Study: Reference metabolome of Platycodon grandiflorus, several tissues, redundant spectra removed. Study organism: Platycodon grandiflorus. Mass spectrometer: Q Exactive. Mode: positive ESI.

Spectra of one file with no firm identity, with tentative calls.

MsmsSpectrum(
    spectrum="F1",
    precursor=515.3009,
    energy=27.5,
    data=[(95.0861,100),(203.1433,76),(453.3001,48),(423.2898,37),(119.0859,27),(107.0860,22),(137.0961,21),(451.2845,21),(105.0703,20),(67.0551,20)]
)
Likely formula C30H42O7 ([M+H]+, ion C30H43O7+).
Fragment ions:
- 67.0551 = C5H7+
- 95.0861 = C7H11+
- 105.0703 = C8H9+
- 107.0860 = C8H11+
- 119.0859 = C9H11+
- 137.0961 = C9H13O+
- 203.1433 = C14H19O+
- 423.2898 = C28H39O3+ (loss of C2H4O4)
- 451.2845 = C29H39O4+ (loss of CH2O2 + H2O)
- 453.3001 = C29H41O4+ (loss of CH2O3)

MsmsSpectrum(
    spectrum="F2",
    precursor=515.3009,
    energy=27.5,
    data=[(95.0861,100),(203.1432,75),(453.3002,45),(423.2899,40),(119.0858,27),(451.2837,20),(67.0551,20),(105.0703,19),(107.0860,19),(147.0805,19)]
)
Likely formula C30H42O7 ([M+H]+, ion C30H43O7+).
Fragment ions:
- 67.0551 = C5H7+
- 95.0861 = C7H11+
- 105.0703 = C8H9+
- 107.0860 = C8H11+
- 119.0858 = C9H11+
- 147.0805 = C10H11O+
- 203.1432 = C14H19O+
- 423.2899 = C28H39O3+ (loss of C2H4O4)
- 453.3002 = C29H41O4+ (loss of CH2O3)

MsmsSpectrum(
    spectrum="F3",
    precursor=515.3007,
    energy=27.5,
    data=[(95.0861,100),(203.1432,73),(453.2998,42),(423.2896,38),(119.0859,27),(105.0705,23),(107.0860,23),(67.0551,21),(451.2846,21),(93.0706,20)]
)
Likely formula C30H42O7 ([M+H]+, ion C30H43O7+).
Fragment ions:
- 67.0551 = C5H7+
- 93.0706 = C7H9+
- 95.0861 = C7H11+
- 105.0705 = C8H9+
- 107.0860 = C8H11+
- 119.0859 = C9H11+
- 203.1432 = C14H19O+
- 423.2896 = C28H39O3+ (loss of C2H4O4)
- 451.2846 = C29H39O4+ (loss of CH2O2 + H2O)
- 453.2998 = C29H41O4+ (loss of CH2O3)

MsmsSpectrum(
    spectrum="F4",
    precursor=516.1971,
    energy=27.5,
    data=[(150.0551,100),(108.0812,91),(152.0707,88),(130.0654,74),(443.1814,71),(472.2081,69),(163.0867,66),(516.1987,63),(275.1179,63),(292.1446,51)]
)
Likely formula C25H29N3O9 ([M+H]+, ion C25H30N3O9+).
Fragment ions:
- 108.0812 = C7H10N+
- 130.0654 = C9H8N+
- 150.0551 = C8H8NO2+
- 152.0707 = C8H10NO2+
- 163.0867 = C9H11N2O+
- 275.1179 = C18H15N2O+
- 292.1446 = C18H18N3O+
- 443.1814 = C23H27N2O7+ (loss of C2H3NO2)
- 472.2081 = C24H30N3O7+ (loss of CO2)
- 516.1987 = C25H30N3O9+ (precursor)
Candidates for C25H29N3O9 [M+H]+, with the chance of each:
- Cc1ncc(COC2OC(CO)C(O)C(O)C2O)c(C2NC(C(=O)O)Cc3c2[nH]c2ccccc32)c1O (in silico) (21%)
- not listed (79%)

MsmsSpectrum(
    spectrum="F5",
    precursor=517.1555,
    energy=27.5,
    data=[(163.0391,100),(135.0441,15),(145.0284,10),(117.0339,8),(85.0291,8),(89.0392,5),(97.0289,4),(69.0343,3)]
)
[M+H]+ of C22H28O14; a weak lead is O=C(C=Cc1ccc(OC2OC(CO)C(O)C(O)C2O)c(O)c1)OC1CC(O)(C(=O)O)CC(O)C1O or something close to it.
Fragment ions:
- 85.0291 = C4H5O2+
- 89.0392 = C7H5+
- 117.0339 = C8H5O+
- 135.0441 = C8H7O2+
- 145.0284 = C9H5O2+
- 163.0391 = C9H7O3+
Candidates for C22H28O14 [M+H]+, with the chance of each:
- O=C(C=Cc1ccc(OC2OC(CO)C(O)C(O)C2O)c(O)c1)OC1CC(O)(C(=O)O)CC(O)C1O (13%)
- 4-O-(4-O-glucopyranosylcaffeoyl)quinic acid, O=C(C=Cc1ccc(OC2OC(CO)C(O)C(O)C2O)c(O)c1)OC1C(O)CC(O)(C(=O)O)CC1O (6%)
- not listed (81%)

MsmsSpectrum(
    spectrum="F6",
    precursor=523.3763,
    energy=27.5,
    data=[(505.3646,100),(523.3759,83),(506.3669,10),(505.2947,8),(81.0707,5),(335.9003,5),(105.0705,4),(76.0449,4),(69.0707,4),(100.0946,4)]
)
Ion formula probably C32H52NaO4+.

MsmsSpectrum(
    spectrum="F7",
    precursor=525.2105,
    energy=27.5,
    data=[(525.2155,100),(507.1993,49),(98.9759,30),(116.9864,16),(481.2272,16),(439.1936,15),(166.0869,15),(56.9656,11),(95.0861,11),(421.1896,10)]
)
Small ions: 166.0869 C9H12NO2+, 95.0861 C7H11+. No formula scored well. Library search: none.

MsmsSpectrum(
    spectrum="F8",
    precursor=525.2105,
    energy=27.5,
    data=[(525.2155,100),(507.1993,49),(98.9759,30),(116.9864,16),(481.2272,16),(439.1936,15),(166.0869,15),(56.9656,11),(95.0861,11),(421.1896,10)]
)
Small ions: 166.0869 C9H12NO2+, 95.0861 C7H11+. No formula scored well. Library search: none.

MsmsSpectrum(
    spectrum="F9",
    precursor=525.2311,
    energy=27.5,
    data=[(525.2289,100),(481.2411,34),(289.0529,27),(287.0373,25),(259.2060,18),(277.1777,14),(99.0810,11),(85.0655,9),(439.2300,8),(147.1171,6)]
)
Ion formula probably C24H38NaO11+.
Fragment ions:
- 85.0655 = C5H9O+
- 99.0810 = C6H11O+
- 147.1171 = C11H15+
- 259.2060 = C18H27O+
- 277.1777 = C15H26NaO3+
- 287.0373 = C9H12NaO9+
- 289.0529 = C9H14NaO9+
- 439.2300 = C21H36NaO8+ (loss of C3H2O3)
- 481.2411 = C23H38NaO9+ (loss of CO2)
- 525.2289 = C24H38NaO11+ (precursor)

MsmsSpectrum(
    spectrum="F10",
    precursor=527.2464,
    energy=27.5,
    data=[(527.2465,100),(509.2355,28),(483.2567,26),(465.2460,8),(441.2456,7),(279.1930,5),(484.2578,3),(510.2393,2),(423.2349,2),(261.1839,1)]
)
Likely formula C24H40O11 ([M+Na]+, ion C24H40NaO11+).
Fragment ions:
- 279.1930 = C15H28NaO3+
- 441.2456 = C21H38NaO8+ (loss of C3H2O3)
- 465.2460 = C23H38NaO8+ (loss of CH2O3)
- 483.2567 = C23H40NaO9+ (loss of CO2)
- 509.2355 = C24H38NaO10+ (loss of H2O)
- 527.2465 = C24H40NaO11+ (precursor)

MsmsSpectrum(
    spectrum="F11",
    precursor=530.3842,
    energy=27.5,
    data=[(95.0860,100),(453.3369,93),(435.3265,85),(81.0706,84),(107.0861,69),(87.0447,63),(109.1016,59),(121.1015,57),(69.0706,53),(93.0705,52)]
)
Likely formula C32H48O5 ([M+NH4]+, ion C32H52NO5+).
Fragment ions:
- 69.0706 = C5H9+
- 81.0706 = C6H9+
- 87.0447 = C4H7O2+
- 93.0705 = C7H9+
- 95.0860 = C7H11+
- 107.0861 = C8H11+
- 109.1016 = C8H13+
- 121.1015 = C9H13+
- 435.3265 = C30H43O2+ (loss of C2H9NO3)
- 453.3369 = C30H45O3+ (loss of C2H7NO2)

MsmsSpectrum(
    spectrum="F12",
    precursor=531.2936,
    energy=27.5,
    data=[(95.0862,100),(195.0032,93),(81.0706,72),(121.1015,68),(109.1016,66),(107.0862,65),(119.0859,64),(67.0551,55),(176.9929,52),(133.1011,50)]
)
Small ions: 133.1011 C10H13+, 121.1015 C9H13+, 119.0859 C9H11+, 109.1016 C8H13+, 107.0862 C8H11+, 95.0862 C7H11+. No formula scored well. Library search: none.

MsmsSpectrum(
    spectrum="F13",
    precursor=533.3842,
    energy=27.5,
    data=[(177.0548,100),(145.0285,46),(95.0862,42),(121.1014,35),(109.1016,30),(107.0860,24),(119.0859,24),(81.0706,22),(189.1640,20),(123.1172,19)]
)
Likely formula C32H52O6 ([M+H]+, ion C32H53O6+).
Fragment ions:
- 81.0706 = C6H9+
- 95.0862 = C7H11+
- 107.0860 = C8H11+
- 109.1016 = C8H13+
- 119.0859 = C9H11+
- 121.1014 = C9H13+
- 123.1172 = C9H15+
- 145.0285 = C9H5O2+
- 177.0548 = C10H9O3+
- 189.1640 = C14H21+
Candidates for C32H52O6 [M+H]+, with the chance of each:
- COc1cc(C=CC(=O)OCCCCCCCCCCCCCCCCCCCCCC(=O)O)ccc1O (47%)
- COC(=O)CCCCCCCCCCCCCCCCCCCCOC(=O)C=Cc1ccc(O)c(OC)c1 (in silico) (3%)
- not listed (50%)

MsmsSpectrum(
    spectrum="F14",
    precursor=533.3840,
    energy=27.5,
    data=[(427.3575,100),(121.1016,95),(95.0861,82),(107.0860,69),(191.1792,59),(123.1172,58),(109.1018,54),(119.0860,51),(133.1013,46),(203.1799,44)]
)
Likely formula C32H52O6 ([M+H]+, ion C32H53O6+).
Fragment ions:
- 95.0861 = C7H11+
- 107.0860 = C8H11+
- 109.1018 = C8H13+
- 119.0860 = C9H11+
- 121.1016 = C9H13+
- 123.1172 = C9H15+
- 133.1013 = C10H13+
- 191.1792 = C14H23+
- 203.1799 = C15H23+
- 427.3575 = C29H47O2+

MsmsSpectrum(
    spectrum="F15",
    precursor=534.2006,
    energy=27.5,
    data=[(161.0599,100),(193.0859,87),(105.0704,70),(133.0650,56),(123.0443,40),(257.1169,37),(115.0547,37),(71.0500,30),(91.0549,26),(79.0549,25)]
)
Small ions: 123.0443 C7H7O2+, 115.0547 C9H7+, 105.0704 C8H9+, 91.0549 C7H7+, 79.0549 C6H7+. Commonly read as 91.0549 (benzyl or tropylium), though other structures fit. No formula scored well. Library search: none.

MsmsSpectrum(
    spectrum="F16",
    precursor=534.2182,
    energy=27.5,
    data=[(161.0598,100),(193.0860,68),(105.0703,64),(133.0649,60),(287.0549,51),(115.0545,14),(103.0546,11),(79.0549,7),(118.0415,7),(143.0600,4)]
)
[M+NH4]+ of C23H32O13; a weak lead is COc1cc(C=CCOC(=O)CC(C)(O)CC(=O)O)cc(OC)c1OC1OC(CO)C(O)C(O)C1O or something close to it.
Fragment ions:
- 79.0549 = C6H7+
- 103.0546 = C8H7+
- 105.0703 = C8H9+
- 115.0545 = C9H7+
- 133.0649 = C9H9O+
- 161.0598 = C10H9O2+
- 193.0860 = C11H13O3+
- 287.0549 = C15H11O6+

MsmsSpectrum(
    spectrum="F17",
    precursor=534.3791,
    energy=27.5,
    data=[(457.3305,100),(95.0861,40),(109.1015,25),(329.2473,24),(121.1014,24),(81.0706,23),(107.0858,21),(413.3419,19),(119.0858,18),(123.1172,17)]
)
Likely formula C31H48O6 ([M+NH4]+, ion C31H52NO6+).
Fragment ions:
- 81.0706 = C6H9+
- 95.0861 = C7H11+
- 107.0858 = C8H11+
- 109.1015 = C8H13+
- 119.0858 = C9H11+
- 121.1014 = C9H13+
- 123.1172 = C9H15+
- 329.2473 = C22H33O2+
- 413.3419 = C28H45O2+

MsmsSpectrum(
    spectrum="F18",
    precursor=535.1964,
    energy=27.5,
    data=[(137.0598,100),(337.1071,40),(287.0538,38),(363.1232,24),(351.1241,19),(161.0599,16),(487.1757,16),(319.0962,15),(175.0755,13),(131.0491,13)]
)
[M+H]+ of C30H30O9; a weak lead is COc1cc(C2Oc3c(OC)cc(C4Oc5c(OC)cc(C=CC=O)cc5C4CO)cc3C2CO)ccc1O or something close to it.
Fragment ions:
- 131.0491 = C9H7O+
- 137.0598 = C8H9O2+
- 161.0599 = C10H9O2+
- 175.0755 = C11H11O2+
- 337.1071 = C20H17O5+
- 351.1241 = C21H19O5+
- 363.1232 = C22H19O5+
- 487.1757 = C29H27O7+ (loss of CH4O2)
Candidates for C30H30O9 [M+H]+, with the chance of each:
- COc1cc(C2Oc3c(OC)cc(C4Oc5c(OC)cc(C=CC=O)cc5C4CO)cc3C2CO)ccc1O (37%)
- not listed (63%)

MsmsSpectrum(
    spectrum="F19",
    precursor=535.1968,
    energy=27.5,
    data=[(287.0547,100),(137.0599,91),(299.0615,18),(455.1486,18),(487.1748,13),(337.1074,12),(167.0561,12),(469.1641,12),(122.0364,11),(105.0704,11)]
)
Small ions: 105.0704 C8H9+. No formula scored well. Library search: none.

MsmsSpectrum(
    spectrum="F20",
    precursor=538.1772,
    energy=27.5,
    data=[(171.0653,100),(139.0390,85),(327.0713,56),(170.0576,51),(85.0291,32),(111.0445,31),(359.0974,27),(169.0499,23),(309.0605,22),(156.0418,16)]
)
Likely formula C21H28O15 ([M+NH4]+, ion C21H32NO15+).
Fragment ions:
- 85.0291 = C4H5O2+
- 111.0445 = C6H7O2+
- 139.0390 = C7H7O3+
- 156.0418 = C7H8O4+•
- 169.0499 = C8H9O4+
- 170.0576 = C8H10O4+•
- 171.0653 = C8H11O4+
- 327.0713 = C14H15O9+
- 359.0974 = C15H19O10+

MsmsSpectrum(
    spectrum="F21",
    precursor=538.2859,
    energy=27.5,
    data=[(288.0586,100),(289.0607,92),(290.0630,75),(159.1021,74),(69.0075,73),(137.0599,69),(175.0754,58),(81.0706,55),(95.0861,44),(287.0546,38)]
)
Small ions: 159.1021 C8H15O3+, 95.0861 C7H11+, 81.0706 C6H9+. No formula scored well. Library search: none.

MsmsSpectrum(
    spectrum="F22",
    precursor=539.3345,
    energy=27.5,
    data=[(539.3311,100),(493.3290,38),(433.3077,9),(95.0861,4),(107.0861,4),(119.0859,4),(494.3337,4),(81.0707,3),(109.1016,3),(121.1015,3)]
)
Mass differences fit CH2O2 to 493.3290. Small ions: 121.1015 C9H13+, 119.0859 C9H11+, 109.1016 C8H13+, 107.0861 C8H11+, 95.0861 C7H11+. No formula scored well. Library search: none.

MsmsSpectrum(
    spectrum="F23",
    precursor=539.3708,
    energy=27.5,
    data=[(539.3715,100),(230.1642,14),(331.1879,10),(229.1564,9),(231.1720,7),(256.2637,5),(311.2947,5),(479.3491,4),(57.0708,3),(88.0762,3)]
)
Small ions: 88.0762 C4H10NO+. No formula scored well. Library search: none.

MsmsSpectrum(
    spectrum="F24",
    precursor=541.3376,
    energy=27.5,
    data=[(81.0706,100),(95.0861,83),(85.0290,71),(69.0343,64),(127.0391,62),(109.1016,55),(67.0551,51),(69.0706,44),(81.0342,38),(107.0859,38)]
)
Likely formula C29H48O9 ([M+H]+, ion C29H49O9+).
Fragment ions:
- 67.0551 = C5H7+
- 69.0343 = C4H5O+
- 69.0706 = C5H9+
- 81.0342 = C5H5O+
- 81.0706 = C6H9+
- 85.0290 = C4H5O2+
- 95.0861 = C7H11+
- 107.0859 = C8H11+
- 109.1016 = C8H13+
- 127.0391 = C6H7O3+

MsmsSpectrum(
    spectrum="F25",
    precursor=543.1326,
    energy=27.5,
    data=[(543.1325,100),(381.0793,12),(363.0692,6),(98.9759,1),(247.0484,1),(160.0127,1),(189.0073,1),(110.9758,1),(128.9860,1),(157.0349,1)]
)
Ion formula probably C21H28NaO15+.
Fragment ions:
- 157.0349 = C3H9O7+
- 363.0692 = C15H16NaO9+
- 381.0793 = C15H18NaO10+
- 543.1325 = C21H28NaO15+ (precursor)

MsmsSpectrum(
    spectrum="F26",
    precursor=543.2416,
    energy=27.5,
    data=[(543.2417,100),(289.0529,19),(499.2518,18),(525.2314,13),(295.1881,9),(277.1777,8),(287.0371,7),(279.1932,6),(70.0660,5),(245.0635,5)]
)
Mass differences fit H2O to 525.2314, CO2 to 499.2518. No formula scored well. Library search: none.

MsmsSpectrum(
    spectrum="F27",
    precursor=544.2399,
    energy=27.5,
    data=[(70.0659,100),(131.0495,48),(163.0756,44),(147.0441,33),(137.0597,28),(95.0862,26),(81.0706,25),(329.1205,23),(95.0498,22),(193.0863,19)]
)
Small ions: 95.0862 C7H11+, 95.0498 C6H7O+, 81.0706 C6H9+. No formula scored well. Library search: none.

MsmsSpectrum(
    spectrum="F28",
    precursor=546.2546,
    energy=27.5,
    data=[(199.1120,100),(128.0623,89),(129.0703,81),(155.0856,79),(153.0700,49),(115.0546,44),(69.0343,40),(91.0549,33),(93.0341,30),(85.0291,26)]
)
[M+NH4]+ of C25H36O12; probably Coreoside b, OCC=CC#CC#CC=CCCC(CCO)OC1OC(CO)C(O)C(O)C1OC1OCC(O)C(O)C1O or a near isomer.
Fragment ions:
- 69.0343 = C4H5O+
- 85.0291 = C4H5O2+
- 91.0549 = C7H7+
- 93.0341 = C6H5O+
- 115.0546 = C9H7+
- 128.0623 = C10H8+•
- 129.0703 = C10H9+
- 153.0700 = C12H9+
- 155.0856 = C12H11+
- 199.1120 = C14H15O+
Candidates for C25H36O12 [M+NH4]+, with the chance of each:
- Coreoside b, OCC=CC#CC#CC=CCCC(CCO)OC1OC(CO)C(O)C(O)C1OC1OCC(O)C(O)C1O (37%)
- not listed (63%)

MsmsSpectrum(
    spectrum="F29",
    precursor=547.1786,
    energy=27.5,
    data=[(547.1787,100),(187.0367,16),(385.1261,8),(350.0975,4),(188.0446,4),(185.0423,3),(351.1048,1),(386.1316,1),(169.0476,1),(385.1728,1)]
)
[M+Na]+ of C25H32O12; a weak lead is COc1cc(C(O)C(CO)Oc2ccc(C=CCO)cc2OC2OC(CO)C(O)C(O)C2O)ccc1O or something close to it.
Fragment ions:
- 185.0423 = C6H10NaO5+
- 187.0367 = C9H8NaO3+
- 188.0446 = C9H9NaO3+•
- 350.0975 = C15H19NaO8+•
- 351.1048 = C15H20NaO8+
- 385.1261 = C19H22NaO7+
- 547.1787 = C25H32NaO12+ (precursor)
Candidates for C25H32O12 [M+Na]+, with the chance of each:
- COc1cc(C(O)C(CO)Oc2ccc(C=CCO)cc2OC2OC(CO)C(O)C(O)C2O)ccc1O (18%)
- COc1cc(C(O)C(O)COc2ccc(C=COC3OC(CO)C(O)C(O)C3O)cc2OC)ccc1O (7%)
- not listed (75%)

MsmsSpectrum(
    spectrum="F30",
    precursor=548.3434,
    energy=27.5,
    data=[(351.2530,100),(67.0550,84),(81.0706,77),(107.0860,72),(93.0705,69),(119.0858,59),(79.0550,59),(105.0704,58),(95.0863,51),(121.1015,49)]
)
Tentatively the lipid MGMG 18:3;O (C27H46O10, [M+NH4]+).
Fragment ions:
- 67.0550 = C5H7+
- 79.0550 = C6H7+
- 81.0706 = C6H9+
- 93.0705 = C7H9+
- 95.0863 = C7H11+
- 105.0704 = C8H9+
- 107.0860 = C8H11+
- 119.0858 = C9H11+
- 121.1015 = C9H13+
- 351.2530 = C21H35O4+
